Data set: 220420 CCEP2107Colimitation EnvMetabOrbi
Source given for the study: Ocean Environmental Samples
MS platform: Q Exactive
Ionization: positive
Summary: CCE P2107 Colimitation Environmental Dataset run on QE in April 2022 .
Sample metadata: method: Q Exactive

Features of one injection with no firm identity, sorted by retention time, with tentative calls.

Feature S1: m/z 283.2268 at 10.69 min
79.054	129	C6H7+
81.070	365	C6H9+
83.086	125	C6H11+
85.101	389	C6H13+
93.070	287	C7H9+
95.086	346	C7H11+
97.101	211	C7H13+
107.086	260	C8H11+
109.101	331	C8H13+
113.096	476	C7H13O+
119.085	124	C9H11+
121.101	499	C9H13+
123.117	224	C9H15+
125.096	675	C8H13O+
131.086	107	C10H11+
133.101	112	C10H13+
135.117	271	C10H15+
141.128	239	C9H17O+
149.096	115	C10H13O+
149.132	125	C11H17+
153.127	116	C10H17O+
155.107	999	C9H15O2+
161.097	143
205.195	221	C15H25+ (loss of C2H6O3)
215.181	199	C16H23+ (loss of CH8O3)
223.206	227	C15H27O+ (loss of C2H4O2)
233.190	313	C16H25O+ (loss of CH6O2)
251.201	955	C16H27O2+ (loss of CH4O)
Interpretation: Tentatively the lipid FA 16:2;O methyl ester (C17H30O3, [M+H]+). Confidence 0.59.

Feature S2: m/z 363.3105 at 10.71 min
79.054	107	C6H7+
81.070	148	C6H9+
85.101	222	C6H13+
89.060	999
91.054	67	C7H7+
93.070	182	C7H9+
95.086	84	C7H11+
105.070	86	C8H9+
107.086	150	C8H11+
119.086	104	C9H11+
121.101	76	C9H13+
131.086	110	C10H11+
133.086	171
133.101	647	C10H13+
135.081	94	C9H11O+
145.101	118	C11H13+
147.081	89
149.133	92	C11H17+
151.076	122
159.117	70	C12H15+
161.096	70
169.101	64
171.117	82
173.097	77
183.117	78
187.112	81
195.123	220	C8H19O5+
229.122	62
Interpretation: [M+H]+ of C20H42O5; probably 3,6,9,12-Tetraoxatetracosan-1-ol, CCCCCCCCCCCCOCCOCCOCCOCCO or a near isomer. Class: Organooxygen compounds. Confidence 0.76.
Candidates for C20H42O5 [M+H]+, with the chance of each: 3,6,9,12-Tetraoxatetracosan-1-ol, CCCCCCCCCCCCOCCOCCOCCOCCO 0.22; none of these 0.78

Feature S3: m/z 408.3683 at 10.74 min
81.070	230	C6H9+
85.065	105	C5H9O+
85.101	133	C6H13+
89.060	207
93.070	170	C7H9+
95.086	148	C7H11+
99.044	130	C5H7O2+
99.080	133	C6H11O+
107.049	156	C7H7O+
107.086	119	C8H11+
109.065	942	C7H9O+
119.086	136	C9H11+
121.065	179	C8H9O+
131.086	150	C10H11+
133.101	577	C10H13+
135.080	171	C9H11O+
147.081	139
149.097	135	C10H13O+
159.080	137
171.117	122
181.086	149
195.123	211	C8H19O5+
227.165	999
241.180	863
241.217	116
243.195	321
327.196	115
359.221	182
Interpretation: Ion C22H50NO5+, likely [M+NH4]+ of C22H46O5; structure open. This scan alone may not settle the call. Confidence 0.84.
Candidates for C22H46O5 [M+NH4]+, with the chance of each: 2-[2-[2-(2-tetradecoxyethoxy)ethoxy]ethoxy]ethanol, CCCCCCCCCCCCCCOCCOCCOCCOCCO 0.27; none of these 0.73
